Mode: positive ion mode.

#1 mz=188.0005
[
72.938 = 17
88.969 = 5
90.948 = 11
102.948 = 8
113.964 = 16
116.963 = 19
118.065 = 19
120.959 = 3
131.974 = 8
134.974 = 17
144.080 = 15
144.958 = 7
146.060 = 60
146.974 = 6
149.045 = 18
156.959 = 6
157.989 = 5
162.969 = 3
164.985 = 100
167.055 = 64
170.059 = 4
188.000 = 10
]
Likely inorganic or metal-containing ion. Retention time: 259 s.

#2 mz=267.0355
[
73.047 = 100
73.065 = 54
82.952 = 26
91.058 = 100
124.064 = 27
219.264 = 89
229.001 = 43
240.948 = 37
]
Likely siloxane background ion. This scan alone may not settle the call. Retention time: 259 s.

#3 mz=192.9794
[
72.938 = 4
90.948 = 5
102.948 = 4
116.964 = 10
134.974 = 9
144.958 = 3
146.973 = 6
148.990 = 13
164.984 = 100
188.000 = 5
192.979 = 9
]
Likely inorganic or metal-containing ion. Retention time: 263 s.

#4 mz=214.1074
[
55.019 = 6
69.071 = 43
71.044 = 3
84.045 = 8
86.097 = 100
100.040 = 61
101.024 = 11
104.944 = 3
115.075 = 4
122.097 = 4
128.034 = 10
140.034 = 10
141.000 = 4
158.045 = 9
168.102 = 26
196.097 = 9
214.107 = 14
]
[M+H-H2O]+ of C10H17NO5; probably 2-(3-carboxypropanoylamino)-3-methylpentanoic acid, CCC(C)C(NC(=O)CCC(=O)O)C(=O)O or a near isomer. Likely class: Carboxylic acids and derivatives. Retention time: 264 s.
Peaks:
55.019 C3H3O+
69.071 C5H9+
84.045 C4H6NO+
86.097 C5H12N+
100.040 C4H6NO2+
101.024 C4H5O3+
128.034 C5H6NO3+
140.034 C6H6NO3+
158.045 C6H8NO4+
168.102 C9H14NO2+
196.097 C10H14NO3+
214.107 precursor
Candidates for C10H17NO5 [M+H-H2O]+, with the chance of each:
2-(3-carboxypropanoylamino)-3-methylpentanoic acid, CCC(C)C(NC(=O)CCC(=O)O)C(=O)O, p=0.83
N-succinyl-leucine, CC(C)CC(NC(=O)CCC(=O)O)C(=O)O, p=0.06
other, p=0.11

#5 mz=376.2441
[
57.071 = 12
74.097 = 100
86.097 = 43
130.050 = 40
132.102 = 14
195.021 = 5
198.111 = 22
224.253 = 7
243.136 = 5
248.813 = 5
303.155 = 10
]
Small ions: 132.102 C6H14NO2+, 130.050 C5H8NO3+, 86.097 C5H12N+. Commonly read as 86.097 (leucine or isoleucine immonium), though other structures fit. Retention time: 266 s.

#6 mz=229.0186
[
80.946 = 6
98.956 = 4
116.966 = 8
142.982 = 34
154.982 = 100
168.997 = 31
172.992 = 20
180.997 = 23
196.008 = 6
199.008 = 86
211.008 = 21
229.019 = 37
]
Losses from the precursor: H2O to 211.008, CH2O to 199.008, C2H4O2 to 168.997. Retention time: 273 s.

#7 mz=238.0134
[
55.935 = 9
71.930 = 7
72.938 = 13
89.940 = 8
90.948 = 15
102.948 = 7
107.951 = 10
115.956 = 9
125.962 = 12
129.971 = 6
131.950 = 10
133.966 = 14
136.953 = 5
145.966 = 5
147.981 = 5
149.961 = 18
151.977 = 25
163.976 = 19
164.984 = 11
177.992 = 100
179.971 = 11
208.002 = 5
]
Likely inorganic or metal-containing ion. Retention time: 276 s.

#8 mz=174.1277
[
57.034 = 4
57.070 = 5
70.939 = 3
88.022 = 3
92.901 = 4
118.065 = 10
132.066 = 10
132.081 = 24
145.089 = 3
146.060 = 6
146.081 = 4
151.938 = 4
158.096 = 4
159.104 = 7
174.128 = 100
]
[M+H]+ of C12H15N, probably 2,2,4-Trimethyl-1,2-dihydroquinoline, CC1=CC(C)(C)Nc2ccccc21. Retention time: 280 s.
Peaks:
57.070 C4H9+
118.065 C8H8N+
132.081 C9H10N+
145.089 C10H11N+•
158.096 C11H12N+
159.104 C11H13N+•
174.128 precursor
Candidates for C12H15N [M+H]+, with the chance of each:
2,2,4-Trimethyl-1,2-dihydroquinoline, CC1=CC(C)(C)Nc2ccccc21, p=0.79
other, p=0.21

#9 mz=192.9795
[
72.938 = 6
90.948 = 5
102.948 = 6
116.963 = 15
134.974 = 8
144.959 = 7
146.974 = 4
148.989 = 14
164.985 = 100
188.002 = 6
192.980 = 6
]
Likely inorganic or metal-containing ion. Retention time: 286 s.

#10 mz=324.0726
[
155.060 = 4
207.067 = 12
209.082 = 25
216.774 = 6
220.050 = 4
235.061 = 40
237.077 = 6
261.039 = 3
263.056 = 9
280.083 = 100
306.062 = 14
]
Likely formula C15H9N5O4 ([M+H]+, ion C15H10N5O4+). Retention time: 288 s.
Peaks:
207.067 C12H7N4+
209.082 C12H9N4+
235.061 C13H7N4O+
237.077 C13H9N4O+
280.083 C14H10N5O2+
306.062 C15H8N5O3+

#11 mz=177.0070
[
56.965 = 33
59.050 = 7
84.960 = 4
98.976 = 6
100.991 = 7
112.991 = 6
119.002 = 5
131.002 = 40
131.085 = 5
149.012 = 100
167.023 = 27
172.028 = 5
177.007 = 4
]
Probably not a sample metabolite as such: calcium adduct ion, CaC4H9O5+. Retention time: 291 s.

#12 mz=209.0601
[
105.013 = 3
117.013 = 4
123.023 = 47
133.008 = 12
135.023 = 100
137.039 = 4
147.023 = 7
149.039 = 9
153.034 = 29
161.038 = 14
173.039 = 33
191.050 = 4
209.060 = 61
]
Losses from the precursor: 2 H2O to 173.039. Ranked ion formulas (unconfirmed): C14H9O2+ 0.88. Retention time: 292 s.

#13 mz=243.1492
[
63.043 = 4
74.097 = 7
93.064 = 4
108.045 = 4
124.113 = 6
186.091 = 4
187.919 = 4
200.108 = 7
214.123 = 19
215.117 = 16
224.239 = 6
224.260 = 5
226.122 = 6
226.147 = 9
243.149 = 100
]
Likely formula C15H18N2O ([M+H]+, ion C15H19N2O+). Retention time: 300 s.
Peaks:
74.097 C4H12N+
108.045 C6H6NO+
124.113 C8H14N+
186.091 C12H12NO+
200.108 C13H14NO+
214.123 C14H16NO+
215.117 C13H15N2O+
226.122 C15H16NO+
226.147 C15H18N2+•
243.149 precursor

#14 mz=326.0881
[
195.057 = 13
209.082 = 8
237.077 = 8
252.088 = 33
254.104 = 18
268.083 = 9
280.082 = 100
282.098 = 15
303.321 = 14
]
Losses from the precursor: CO2 to 282.098, CH2O2 to 280.082, C2H2O3 to 252.088. Ranked ion formulas (unconfirmed): C15H20NO3S2+ 0.33. Retention time: 304 s.

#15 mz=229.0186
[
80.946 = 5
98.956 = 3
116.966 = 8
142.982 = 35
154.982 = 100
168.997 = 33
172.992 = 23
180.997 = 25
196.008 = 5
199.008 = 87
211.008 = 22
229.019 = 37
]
Losses from the precursor: H2O to 211.008, CH2O to 199.008, C2H4O2 to 168.997. Retention time: 305 s.

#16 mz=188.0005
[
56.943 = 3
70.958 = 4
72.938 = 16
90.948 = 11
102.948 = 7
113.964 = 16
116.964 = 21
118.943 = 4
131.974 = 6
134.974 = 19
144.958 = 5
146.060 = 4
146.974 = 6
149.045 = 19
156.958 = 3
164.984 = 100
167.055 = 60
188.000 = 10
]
Likely inorganic or metal-containing ion. Retention time: 305 s.

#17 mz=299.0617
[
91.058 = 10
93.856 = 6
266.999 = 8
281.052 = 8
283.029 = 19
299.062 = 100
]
Likely metal adduct ion. Retention time: 319 s.

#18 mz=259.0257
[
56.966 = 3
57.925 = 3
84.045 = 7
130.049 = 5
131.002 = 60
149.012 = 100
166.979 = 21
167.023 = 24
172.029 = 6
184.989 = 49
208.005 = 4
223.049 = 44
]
Likely metal adduct ion. Retention time: 320 s.

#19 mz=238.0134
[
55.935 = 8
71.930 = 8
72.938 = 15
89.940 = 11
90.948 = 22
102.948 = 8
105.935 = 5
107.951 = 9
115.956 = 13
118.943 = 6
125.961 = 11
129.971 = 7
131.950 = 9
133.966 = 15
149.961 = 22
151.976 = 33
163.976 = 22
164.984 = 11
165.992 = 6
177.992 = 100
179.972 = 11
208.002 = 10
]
Likely inorganic or metal-containing ion. Retention time: 321 s.

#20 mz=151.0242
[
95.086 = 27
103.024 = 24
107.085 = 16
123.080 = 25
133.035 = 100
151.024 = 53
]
Unknown. Retention time: 324 s.

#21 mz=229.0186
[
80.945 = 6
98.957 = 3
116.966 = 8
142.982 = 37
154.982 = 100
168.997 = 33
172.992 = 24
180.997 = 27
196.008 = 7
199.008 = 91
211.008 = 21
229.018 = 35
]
Losses from the precursor: H2O to 211.008, CH2O to 199.008, C2H4O2 to 168.997. Retention time: 327 s.

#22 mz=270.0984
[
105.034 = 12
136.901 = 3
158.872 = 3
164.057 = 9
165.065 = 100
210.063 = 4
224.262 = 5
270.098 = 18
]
Not annotated. Retention time: 327 s.

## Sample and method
Sample origin: Synechococcus elongatus
Instrument: Q Exactive HF
Preparation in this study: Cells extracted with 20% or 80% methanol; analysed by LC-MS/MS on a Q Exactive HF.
This injection: genotype: wild type; extract: 20% methanol; strain: PCC 7942
Dataset: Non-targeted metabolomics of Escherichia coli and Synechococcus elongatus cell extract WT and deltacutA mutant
